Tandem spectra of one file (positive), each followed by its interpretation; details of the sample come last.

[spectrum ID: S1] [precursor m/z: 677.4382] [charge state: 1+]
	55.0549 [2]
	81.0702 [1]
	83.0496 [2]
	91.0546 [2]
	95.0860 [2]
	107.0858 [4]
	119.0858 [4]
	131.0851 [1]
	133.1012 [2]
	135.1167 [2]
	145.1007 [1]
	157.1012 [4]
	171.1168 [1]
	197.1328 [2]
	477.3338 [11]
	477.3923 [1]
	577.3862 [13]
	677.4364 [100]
By mass alone: 171.1168 C13H15+, 157.1012 C12H13+, 145.1007 C11H13+, 135.1167 C10H15+, 133.1012 C10H13+, 131.0851 C10H11+, 119.0858 C9H11+, 107.0858 C8H11+, 95.0860 C7H11+, 91.0546 C7H7+, 83.0496 C5H7O+, 81.0702 C6H9+, 55.0549 C4H7+. Tentative formulas, best first: C40H62NaO7+ (score 0.10, explains 93%); C37H61N2O9+ (score 0.08, explains 100%). Elutes at 8.2 min.

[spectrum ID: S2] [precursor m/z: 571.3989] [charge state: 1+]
	55.0549 [43] (C4H7+)
	81.0703 [30] (C6H9+)
	83.0495 [61] (C5H7O+)
	93.0702 [24] (C7H9+)
	95.0858 [35] (C7H11+)
	105.0701 [38] (C8H9+)
	107.0857 [29] (C8H11+)
	119.0856 [41] (C9H11+)
	121.1012 [32] (C9H13+)
	131.0854 [23] (C10H11+)
	133.1010 [36] (C10H13+)
	145.1012 [56] (C11H13+)
	147.1166 [30] (C11H15+)
	157.1008 [23] (C12H13+)
	159.1164 [34] (C12H15+)
	169.1014 [33] (C13H13+)
	435.3254 [47] (C30H43O2+)
	453.3366 [100] (C30H45O3+)
Composition C35H55O6+; not identified further. Estimated probability 0.97. Elutes at 7.5 min.
Candidates, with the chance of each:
  CC=C(C)C(=O)OCC12C(O)CC3(C)C(=CCC4C5(C)CCC(O)C(C)(CO)C5CCC43C)C1CC(C)(C)C(O)C2O as [M+H-H2O]+: 30%
  O-Tigloylgymnemagenin, CC=C(C)C(=O)OC1C(O)C2(CO)C(O)CC3(C)C(=CCC4C5(C)CCC(O)C(C)(CO)C5CCC43C)C2CC1(C)C as [M+H-H2O]+: 20%
  CC=C(C)C(=O)OCC1(C)C(O)CCC2(C)C1CCC1(C)C2CC=C2C3CC(C)(C)C(O)C(O)C3(CO)C(O)CC21C as [M+H-H2O]+: 5%
  CC=C(C)C(=O)OC1CC2(C)C(=CCC3C4(C)CCC(O)C(C)(C=O)C4CCC32C)C2CC(C)(C)CC(O)C12CO as [M+H]+: 3%
  not listed: 42%

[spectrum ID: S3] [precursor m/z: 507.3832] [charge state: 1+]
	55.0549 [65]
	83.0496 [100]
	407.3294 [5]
Tentative formulas, best first: C34H51O3+ (score 0.79, explains 96%). The first would be C34H50O3 as [M+H]+. Under C34H51O3+: assigned ions: 407.3294 C29H43O+, 83.0496 C5H7O+, 55.0549 C4H7+. Elutes at 8.2 min.

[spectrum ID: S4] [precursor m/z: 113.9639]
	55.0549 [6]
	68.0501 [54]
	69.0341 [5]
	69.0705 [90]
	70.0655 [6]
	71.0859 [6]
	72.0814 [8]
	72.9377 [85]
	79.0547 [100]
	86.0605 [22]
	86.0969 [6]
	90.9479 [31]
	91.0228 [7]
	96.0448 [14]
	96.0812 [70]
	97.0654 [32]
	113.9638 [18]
Likely iron adduct ion: FeC2H4NO+. Estimated probability 0.97. Elutes at 5.4 min.

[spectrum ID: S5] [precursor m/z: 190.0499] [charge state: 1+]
	56.9654 [2]
	65.0392 [6] (C5H5+)
	69.9689 [11]
	84.9602 [12]
	88.9530 [4]
	121.0289 [13] (C7H5O2+ (C3H3NO lost))
	141.9700 [2]
	149.0233 [100] (C8H5O3+ (C2H3N lost))
	149.0818 [4]
	173.0829 [2]
Ion formula probably C10H8NO3+. A better scan would help confirm this. Estimated probability 0.72. Elutes at 6.9 min.

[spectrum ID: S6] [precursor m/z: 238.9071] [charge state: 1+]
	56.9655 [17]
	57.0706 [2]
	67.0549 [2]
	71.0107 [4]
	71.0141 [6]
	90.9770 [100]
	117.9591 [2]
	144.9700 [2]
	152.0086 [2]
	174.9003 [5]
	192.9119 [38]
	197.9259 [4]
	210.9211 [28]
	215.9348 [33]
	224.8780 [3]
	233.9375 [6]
Likely inorganic or metal-containing ion. Estimated probability 0.80. Elutes at 12.1 min.

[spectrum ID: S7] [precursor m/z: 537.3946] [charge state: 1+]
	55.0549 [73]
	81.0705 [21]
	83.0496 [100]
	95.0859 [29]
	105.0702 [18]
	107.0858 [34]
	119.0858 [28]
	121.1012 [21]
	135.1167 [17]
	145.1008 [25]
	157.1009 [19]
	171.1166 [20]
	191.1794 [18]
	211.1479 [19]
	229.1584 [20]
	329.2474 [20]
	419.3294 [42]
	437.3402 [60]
Tentative formulas, best first: C35H53O4+ (score 0.79, explains 100%). The first would be C35H52O4 as [M+H]+. Under C35H53O4+: main product ions: 437.3402 C30H45O2+, 419.3294 C30H43O+, 329.2474 C22H33O2+, 229.1584 C16H21O+, 211.1479 C16H19+, 191.1794 C14H23+, 171.1166 C13H15+, 157.1009 C12H13+, 145.1008 C11H13+, 135.1167 C10H15+, 121.1012 C9H13+, 119.0858 C9H11+, 107.0858 C8H11+, 105.0702 C8H9+, 95.0859 C7H11+, 83.0496 C5H7O+, 81.0705 C6H9+, 55.0549 C4H7+. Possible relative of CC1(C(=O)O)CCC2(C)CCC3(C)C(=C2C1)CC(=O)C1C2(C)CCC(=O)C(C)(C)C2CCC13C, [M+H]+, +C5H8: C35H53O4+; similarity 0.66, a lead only. Elutes at 8.2 min.

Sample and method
Instrument: Q Exactive Plus
Material: backyard soil
Extract: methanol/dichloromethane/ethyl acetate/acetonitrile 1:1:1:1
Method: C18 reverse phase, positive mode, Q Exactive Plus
State: TN
Setting: city: Oak Ridge
Title: Universtiy of Oklahoma USA soils 2019
